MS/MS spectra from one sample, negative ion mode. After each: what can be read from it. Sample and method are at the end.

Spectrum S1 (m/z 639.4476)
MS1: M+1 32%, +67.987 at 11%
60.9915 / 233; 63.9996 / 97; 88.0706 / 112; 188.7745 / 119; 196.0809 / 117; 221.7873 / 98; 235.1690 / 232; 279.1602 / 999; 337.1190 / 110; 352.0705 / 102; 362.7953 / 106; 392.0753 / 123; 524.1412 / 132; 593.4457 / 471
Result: Tentative composition C36H63O9-. A better scan would help confirm this. Retention 13.5 min. Collision energy 21.5.

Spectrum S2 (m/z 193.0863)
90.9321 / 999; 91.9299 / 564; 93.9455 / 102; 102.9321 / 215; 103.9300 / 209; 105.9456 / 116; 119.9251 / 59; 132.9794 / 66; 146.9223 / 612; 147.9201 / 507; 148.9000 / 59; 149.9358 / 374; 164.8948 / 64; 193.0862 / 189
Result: Reads as inorganic or metal-containing ion. The spectrum may be mixed. Retention 13.7 min. Collision energy 21.5.

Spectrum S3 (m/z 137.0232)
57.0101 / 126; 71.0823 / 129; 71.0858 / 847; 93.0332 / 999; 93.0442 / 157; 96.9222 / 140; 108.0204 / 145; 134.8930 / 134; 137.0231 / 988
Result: Losses from the precursor: CO2 to 93.0332. No formula scored well. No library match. Retention 13.7 min. Collision energy 21.5.

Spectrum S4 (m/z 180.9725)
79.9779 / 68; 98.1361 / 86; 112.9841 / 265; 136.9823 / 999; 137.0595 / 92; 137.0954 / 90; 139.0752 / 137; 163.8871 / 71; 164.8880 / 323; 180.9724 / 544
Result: Reads as inorganic or metal-containing ion. The spectrum may be mixed. Retention 13.7 min. Collision energy 21.5.

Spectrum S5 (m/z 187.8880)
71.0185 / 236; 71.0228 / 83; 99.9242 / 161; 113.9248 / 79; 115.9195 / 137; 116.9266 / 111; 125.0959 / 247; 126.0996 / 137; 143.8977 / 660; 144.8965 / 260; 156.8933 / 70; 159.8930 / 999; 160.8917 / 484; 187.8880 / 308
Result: Reads as inorganic or metal-containing ion. The spectrum may be mixed. Retention 13.7 min. Collision energy 21.5.

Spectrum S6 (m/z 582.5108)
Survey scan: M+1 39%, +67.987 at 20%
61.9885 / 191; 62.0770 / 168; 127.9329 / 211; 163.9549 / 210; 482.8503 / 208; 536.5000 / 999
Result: The ion is C35H68NO5-. Retention 14.2 min. Collision energy 21.5.

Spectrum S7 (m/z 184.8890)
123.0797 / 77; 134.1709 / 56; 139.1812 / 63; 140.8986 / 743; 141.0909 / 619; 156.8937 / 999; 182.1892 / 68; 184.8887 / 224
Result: Losses from the precursor: CO to 156.8937, CO2 to 140.8986. No formula scored well. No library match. The spectrum may be mixed. Retention 15.2 min. Collision energy 21.5.

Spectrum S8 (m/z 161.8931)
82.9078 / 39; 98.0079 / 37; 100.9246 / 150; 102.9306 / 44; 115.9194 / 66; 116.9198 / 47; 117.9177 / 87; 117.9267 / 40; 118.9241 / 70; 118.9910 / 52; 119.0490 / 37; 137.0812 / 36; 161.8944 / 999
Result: Reads as inorganic or metal-containing ion. The spectrum may be mixed. Retention 16.1 min. Collision energy 21.5.

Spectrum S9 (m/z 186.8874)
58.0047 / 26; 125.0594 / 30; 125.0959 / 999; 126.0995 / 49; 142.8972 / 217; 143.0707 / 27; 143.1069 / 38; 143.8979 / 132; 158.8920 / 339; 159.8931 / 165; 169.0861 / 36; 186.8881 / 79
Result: Reads as inorganic or metal-containing ion. The spectrum may be mixed. Retention 17.5 min. Collision energy 21.5.

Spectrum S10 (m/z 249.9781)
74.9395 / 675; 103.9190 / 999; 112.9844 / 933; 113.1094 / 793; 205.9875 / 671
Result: Reads as inorganic or metal-containing ion. The spectrum may be mixed. Retention 18.0 min. Collision energy 21.5.

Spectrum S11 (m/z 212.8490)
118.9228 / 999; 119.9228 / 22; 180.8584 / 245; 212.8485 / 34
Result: Reads as inorganic or metal-containing ion. The spectrum may be mixed. Retention 18.2 min. Collision energy 21.5.

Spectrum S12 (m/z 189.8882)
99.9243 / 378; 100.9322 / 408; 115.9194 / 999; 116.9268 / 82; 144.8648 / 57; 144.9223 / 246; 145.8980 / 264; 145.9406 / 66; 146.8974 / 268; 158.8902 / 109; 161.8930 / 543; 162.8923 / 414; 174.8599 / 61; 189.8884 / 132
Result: Reads as inorganic or metal-containing ion. The spectrum may be mixed. Retention 19.4 min. Collision energy 21.5.

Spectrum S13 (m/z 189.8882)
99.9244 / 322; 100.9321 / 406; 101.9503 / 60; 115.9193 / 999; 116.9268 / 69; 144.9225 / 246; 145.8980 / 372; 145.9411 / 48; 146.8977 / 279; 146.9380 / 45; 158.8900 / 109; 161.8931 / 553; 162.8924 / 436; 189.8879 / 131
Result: Reads as inorganic or metal-containing ion. The spectrum may be mixed. Retention 20.2 min. Collision energy 21.5.

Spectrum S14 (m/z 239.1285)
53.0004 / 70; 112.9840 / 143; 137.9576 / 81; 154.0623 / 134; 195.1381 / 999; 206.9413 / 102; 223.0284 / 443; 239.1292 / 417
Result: Losses from the precursor: CO2 to 195.1381. No formula scored well. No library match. Retention 20.8 min. Collision energy 21.5.

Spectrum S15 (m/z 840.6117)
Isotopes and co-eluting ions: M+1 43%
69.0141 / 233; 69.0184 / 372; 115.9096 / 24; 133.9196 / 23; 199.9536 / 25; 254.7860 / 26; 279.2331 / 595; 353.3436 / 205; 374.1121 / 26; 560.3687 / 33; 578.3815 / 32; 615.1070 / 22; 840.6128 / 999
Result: Tentative composition C47H87NO9P-. A better scan would help confirm this. Retention 21.0 min. Collision energy 21.5.

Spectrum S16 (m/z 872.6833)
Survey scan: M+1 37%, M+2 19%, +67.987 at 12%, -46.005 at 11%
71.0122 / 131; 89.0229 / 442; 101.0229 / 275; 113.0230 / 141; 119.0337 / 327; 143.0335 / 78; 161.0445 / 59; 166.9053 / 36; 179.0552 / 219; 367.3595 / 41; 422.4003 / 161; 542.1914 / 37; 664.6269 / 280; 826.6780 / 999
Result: The ion is C49H94NO11-. Retention 21.1 min. Collision energy 21.5.

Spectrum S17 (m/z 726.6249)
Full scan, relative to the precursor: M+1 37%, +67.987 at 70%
71.1940 / 40; 71.1991 / 53; 71.2022 / 52; 75.6264 / 58; 108.2782 / 20; 136.6594 / 22; 236.5051 / 24; 237.6414 / 21; 383.3543 / 39; 680.6199 / 999 <C42H82NO5- (loss of CH2O2)>
Result: The ion is C43H84NO7-. Class: Sphingolipids. Retention 21.8 min. Collision energy 21.5.

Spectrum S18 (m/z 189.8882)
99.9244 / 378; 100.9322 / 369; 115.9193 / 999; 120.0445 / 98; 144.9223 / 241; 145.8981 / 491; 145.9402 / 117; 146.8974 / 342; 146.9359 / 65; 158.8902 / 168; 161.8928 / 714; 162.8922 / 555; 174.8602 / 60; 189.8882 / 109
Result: Reads as inorganic or metal-containing ion. The spectrum may be mixed. Retention 21.9 min. Collision energy 21.5.

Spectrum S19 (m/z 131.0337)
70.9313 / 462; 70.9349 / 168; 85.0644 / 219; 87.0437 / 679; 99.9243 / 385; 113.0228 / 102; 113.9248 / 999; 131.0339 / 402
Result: Losses from the precursor: CO2 to 87.0437. No formula scored well. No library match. The spectrum may be mixed. Retention 22.0 min. Collision energy 21.5.

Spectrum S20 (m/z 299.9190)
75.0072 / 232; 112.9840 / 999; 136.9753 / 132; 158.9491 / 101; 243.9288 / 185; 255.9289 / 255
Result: Reads as inorganic or metal-containing ion. Retention 22.6 min. Collision energy 21.5.

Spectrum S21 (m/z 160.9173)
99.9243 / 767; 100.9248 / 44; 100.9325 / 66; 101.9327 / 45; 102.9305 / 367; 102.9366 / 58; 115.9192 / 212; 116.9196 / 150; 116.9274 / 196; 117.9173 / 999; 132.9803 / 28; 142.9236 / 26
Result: Reads as inorganic or metal-containing ion. The spectrum may be mixed. Retention 22.8 min. Collision energy 21.5.

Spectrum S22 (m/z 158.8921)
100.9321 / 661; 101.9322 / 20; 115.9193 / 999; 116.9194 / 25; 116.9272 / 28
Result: Reads as inorganic or metal-containing ion. The spectrum may be mixed. Retention 22.8 min. Collision energy 21.5.

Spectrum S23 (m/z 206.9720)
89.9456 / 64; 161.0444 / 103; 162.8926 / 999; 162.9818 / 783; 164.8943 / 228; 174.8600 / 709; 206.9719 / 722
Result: Reads as inorganic or metal-containing ion. The spectrum may be mixed. Retention 23.3 min. Collision energy 21.5.

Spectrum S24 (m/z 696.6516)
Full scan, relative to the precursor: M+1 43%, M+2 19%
68.8757 / 49; 70.4438 / 95; 70.4479 / 411; 92.0669 / 55; 123.5852 / 55; 233.6840 / 61; 272.5834 / 60; 650.5416 / 108; 650.6461 / 999 <C42H84NO3- (loss of CH2O2)>
Result: The ion is C43H86NO5-. Class: Sphingolipids. Retention 25.1 min. Collision energy 21.5.

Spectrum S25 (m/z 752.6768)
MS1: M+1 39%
70.9993 / 115; 121.0300 / 22; 180.2057 / 23; 450.4335 / 29; 604.5529 / 22; 706.5704 / 27; 706.6719 / 999 <C45H88NO4- (loss of CH2O2)>
Result: Tentative composition C46H90NO6-. Class: Sphingolipids. Retention 25.2 min. Collision energy 21.5.

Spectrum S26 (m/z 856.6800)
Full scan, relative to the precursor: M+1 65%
69.7723 / 475; 69.7766 / 262; 81.2776 / 51; 82.1366 / 53; 95.1896 / 83; 281.2485 / 999 <C18H33O2->; 395.3889 / 322 <C26H51O2->; 856.6815 / 917 <C49H95NO8P- (precursor)>
Result: [M-H]- of PE 44:1, C49H96NO8P. Retention 26.0 min. Collision energy 21.5.

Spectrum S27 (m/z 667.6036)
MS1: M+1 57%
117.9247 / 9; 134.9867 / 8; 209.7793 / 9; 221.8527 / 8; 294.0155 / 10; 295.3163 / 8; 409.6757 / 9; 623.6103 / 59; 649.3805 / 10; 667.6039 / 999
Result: Reads as inorganic or metal-containing ion. Retention 26.0 min. Collision energy 21.5.

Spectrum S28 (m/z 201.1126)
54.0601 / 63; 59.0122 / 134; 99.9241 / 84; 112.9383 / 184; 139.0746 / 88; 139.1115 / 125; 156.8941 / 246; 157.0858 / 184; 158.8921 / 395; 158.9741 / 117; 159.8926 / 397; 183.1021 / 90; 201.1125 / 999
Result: The ion is C10H17O4-. The spectrum may be mixed. Retention 27.7 min. Collision energy 21.5.

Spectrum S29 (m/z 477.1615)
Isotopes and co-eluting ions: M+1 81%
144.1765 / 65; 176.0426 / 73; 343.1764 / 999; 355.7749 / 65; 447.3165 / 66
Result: No formula scored well. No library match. Retention 28.0 min. Collision energy 21.5.

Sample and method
Organism: Solanum lycopersicum
MS platform: Thermo Q Exactive Plus Orbitrap
Preparation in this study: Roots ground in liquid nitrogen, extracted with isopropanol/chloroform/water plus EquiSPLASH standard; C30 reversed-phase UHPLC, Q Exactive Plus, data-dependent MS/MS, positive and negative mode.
Sample metadata: extract: isopropanol/chloroform/methanol lipid extraction; method: C30 reversed phase, negative mode; treatment: hypoxia (48 h waterlogging); strain: Moneymaker; material: roots
Dataset: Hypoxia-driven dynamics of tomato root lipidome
